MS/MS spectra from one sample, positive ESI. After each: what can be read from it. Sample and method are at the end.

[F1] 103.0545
51.0234	15	C4H3+
60.9857	4
72.9376	13
74.9375	4
77.0387	100	C6H5+
103.0545	5	precursor
Result: Best ion formula, uncertain: C8H7+.

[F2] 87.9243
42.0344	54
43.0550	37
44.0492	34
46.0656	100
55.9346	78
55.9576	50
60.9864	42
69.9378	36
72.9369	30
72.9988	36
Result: Likely inorganic or metal-containing ion. This scan alone may not settle the call.

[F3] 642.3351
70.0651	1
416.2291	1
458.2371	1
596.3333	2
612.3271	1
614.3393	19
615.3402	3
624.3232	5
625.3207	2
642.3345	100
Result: Neutral losses: H2O to 624.3232, CO to 614.3393. Fragments with one fitting formula: 70.0651 C4H8N+.

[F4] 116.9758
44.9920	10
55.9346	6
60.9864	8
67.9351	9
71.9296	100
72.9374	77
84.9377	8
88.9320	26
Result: Likely inorganic or metal-containing ion.

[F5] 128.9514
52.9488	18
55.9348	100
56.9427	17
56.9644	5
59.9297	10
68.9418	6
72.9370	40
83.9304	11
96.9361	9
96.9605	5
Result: Likely inorganic or metal-containing ion.

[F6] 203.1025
42.0343	6	C2H4N+
60.0448	100	C2H6NO+
70.0654	55	C4H8N+
98.0612	4
116.0708	96	C5H10NO2+
128.8699	5
203.1006	4	precursor
Result: Likely Ser-Pro, NC(CO)C(=O)N1CCCC1C(=O)O or a close isomer (C8H14N2O4, [M+H]+). Likely class: Carboxylic acids and derivatives.
Candidates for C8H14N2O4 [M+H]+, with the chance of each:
- Ser-Pro, NC(CO)C(=O)N1CCCC1C(=O)O (0.71)
- something else (0.29)

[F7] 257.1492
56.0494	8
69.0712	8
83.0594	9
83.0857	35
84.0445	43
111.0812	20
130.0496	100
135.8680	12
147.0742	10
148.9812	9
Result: Fragments with one fitting formula: 130.0496 C5H8NO3+, 84.0445 C4H6NO+, 83.0857 C6H11+, 56.0494 C3H6N+. Often a marker: 84.0445 (glutamate or glutamine fragment); isomers are possible.

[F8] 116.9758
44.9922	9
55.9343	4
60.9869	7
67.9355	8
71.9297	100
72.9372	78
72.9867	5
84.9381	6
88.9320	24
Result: Likely inorganic or metal-containing ion.

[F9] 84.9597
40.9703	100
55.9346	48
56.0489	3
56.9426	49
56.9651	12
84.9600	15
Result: Likely inorganic or metal-containing ion.

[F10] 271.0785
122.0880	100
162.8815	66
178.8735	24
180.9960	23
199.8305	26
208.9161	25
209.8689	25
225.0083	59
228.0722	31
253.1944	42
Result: Neutral losses: HNCO to 228.0722.

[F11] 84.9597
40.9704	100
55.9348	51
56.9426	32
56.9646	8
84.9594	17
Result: Likely inorganic or metal-containing ion.

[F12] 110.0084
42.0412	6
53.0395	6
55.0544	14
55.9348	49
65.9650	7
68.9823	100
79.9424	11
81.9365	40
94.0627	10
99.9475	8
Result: Likely inorganic or metal-containing ion.

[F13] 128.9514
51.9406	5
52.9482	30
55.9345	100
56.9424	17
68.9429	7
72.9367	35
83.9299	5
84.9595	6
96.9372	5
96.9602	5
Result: Likely inorganic or metal-containing ion.

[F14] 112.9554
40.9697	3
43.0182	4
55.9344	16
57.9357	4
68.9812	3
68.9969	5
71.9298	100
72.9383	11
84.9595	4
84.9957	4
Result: Likely inorganic or metal-containing ion.

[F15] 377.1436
43.0538	3
45.0339	6	C2H5O+
57.0338	11	C3H5O+
61.0284	4
69.0341	6	C4H5O+
81.0336	5	C5H5O+
243.0877	100	C12H11N4O2+
244.0879	4
359.1346	8	C17H19N4O5+
377.1449	84	precursor
Result: [M+H]+ of C17H20N4O6; best candidate, uncertain: Riboflavin, Cc1cc2nc3c(=O)[nH]c(=O)nc-3n(CC(O)C(O)C(O)CO)c2cc1C.
Candidates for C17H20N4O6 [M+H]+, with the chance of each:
- Riboflavin, Cc1cc2nc3c(=O)[nH]c(=O)nc-3n(CC(O)C(O)C(O)CO)c2cc1C (0.60)
- Cc1cc2nc(-c3nnco3)c(=O)n(CC(O)C(O)C(O)CO)c2cc1C (0.13)
- Cc1cccc2c1nc1c(=O)n(C)c(=O)nc-1n2CC(O)C(O)C(O)CO (0.05)
- something else (0.22)

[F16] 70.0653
43.0551	45	C3H7+
43.9549	3
70.0649	100	precursor
Result: Best ion formula, uncertain: C4H8N+. This scan alone may not settle the call.

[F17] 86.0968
41.0392	71	C3H5+
43.0548	69	C3H7+
44.0501	100	C2H6N+
44.9918	9
53.9392	5
56.9360	7
57.0141	4
57.0573	6
69.0339	4
86.0968	7	precursor
Result: Likely formula C5H11N ([M+H]+, ion C5H12N+).
Candidates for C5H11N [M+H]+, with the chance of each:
- 1-propylaziridine, CCCN1CC1 (0.05)
- 3-methylbutan-1-imine, CC(C)CC=N (0.05)
- pentan-2-imine, CCCC(C)=N (0.04)
- something else (0.86)

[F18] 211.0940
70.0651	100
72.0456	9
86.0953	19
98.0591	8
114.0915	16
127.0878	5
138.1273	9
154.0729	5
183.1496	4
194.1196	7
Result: Fragments with one fitting formula: 70.0651 C4H8N+. Often a marker: 70.0651 (proline immonium); isomers are possible.

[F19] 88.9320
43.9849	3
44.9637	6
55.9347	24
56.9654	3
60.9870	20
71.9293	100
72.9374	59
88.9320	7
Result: Likely inorganic or metal-containing ion.

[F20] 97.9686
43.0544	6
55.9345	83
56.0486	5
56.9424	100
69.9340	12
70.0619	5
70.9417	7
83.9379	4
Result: Likely inorganic or metal-containing ion.

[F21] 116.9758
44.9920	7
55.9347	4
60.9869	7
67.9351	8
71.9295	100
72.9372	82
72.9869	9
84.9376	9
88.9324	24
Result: Likely inorganic or metal-containing ion.

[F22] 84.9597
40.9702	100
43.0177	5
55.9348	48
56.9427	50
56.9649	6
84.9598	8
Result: Likely inorganic or metal-containing ion.

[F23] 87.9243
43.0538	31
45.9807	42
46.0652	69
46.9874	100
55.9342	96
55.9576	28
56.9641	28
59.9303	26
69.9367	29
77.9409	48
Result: Likely inorganic or metal-containing ion.

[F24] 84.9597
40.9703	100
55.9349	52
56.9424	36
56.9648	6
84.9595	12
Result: Likely inorganic or metal-containing ion.

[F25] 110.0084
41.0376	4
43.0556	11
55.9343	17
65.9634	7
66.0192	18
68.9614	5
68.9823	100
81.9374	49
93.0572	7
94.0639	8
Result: Likely inorganic or metal-containing ion.

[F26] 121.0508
43.0291	3
52.0182	3	C3H2N+
60.9867	5
67.0293	15	C3H3N2+
94.0400	66	C4H4N3+
121.0506	100	precursor
Result: [M+H]+ of C5H4N4, probably Purine, c1ncc2nc[nH]c2n1.
Candidates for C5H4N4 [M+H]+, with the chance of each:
- Purine, c1ncc2nc[nH]c2n1 (0.85)
- something else (0.15)

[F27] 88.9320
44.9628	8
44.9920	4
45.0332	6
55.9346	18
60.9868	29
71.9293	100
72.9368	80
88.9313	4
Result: Likely inorganic or metal-containing ion.

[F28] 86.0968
40.9698	19
41.0389	28	C3H5+
42.0343	60	C2H4N+
43.0549	100	C3H7+
44.0498	28	C2H6N+
44.9924	28
56.9351	24
56.9416	16
57.9416	19
86.0945	17
Result: Best ion formula, uncertain: C5H12N+. The call may need more than this one scan.

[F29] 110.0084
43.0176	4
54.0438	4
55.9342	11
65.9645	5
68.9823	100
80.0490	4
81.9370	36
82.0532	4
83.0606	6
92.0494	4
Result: Likely inorganic or metal-containing ion.

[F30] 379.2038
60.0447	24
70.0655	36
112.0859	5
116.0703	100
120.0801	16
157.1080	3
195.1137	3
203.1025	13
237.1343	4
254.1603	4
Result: Fragments with one fitting formula: 120.0801 C8H10N+, 116.0703 C5H10NO2+, 70.0655 C4H8N+, 60.0447 C2H6NO+. Often a marker: 120.0801 (phenylalanine immonium), 70.0655 (proline immonium); isomers are possible.

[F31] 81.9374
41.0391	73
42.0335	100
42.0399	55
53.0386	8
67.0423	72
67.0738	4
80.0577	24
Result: No annotation.

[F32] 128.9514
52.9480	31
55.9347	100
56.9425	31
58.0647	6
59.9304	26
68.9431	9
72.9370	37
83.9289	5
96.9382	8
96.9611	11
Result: Likely inorganic or metal-containing ion.

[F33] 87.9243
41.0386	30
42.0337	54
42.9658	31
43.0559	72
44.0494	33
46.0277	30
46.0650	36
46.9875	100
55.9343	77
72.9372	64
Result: Likely inorganic or metal-containing ion.

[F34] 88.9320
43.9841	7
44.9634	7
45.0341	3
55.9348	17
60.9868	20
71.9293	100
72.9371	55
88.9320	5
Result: Likely inorganic or metal-containing ion.

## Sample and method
Source: Homo sapiens
MS platform: 6545 Q-TOF LC/MS
This injection: dose: 05 uL injection
Data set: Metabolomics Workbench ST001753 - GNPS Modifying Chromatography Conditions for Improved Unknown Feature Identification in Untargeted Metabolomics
Tags: GNPS
Repository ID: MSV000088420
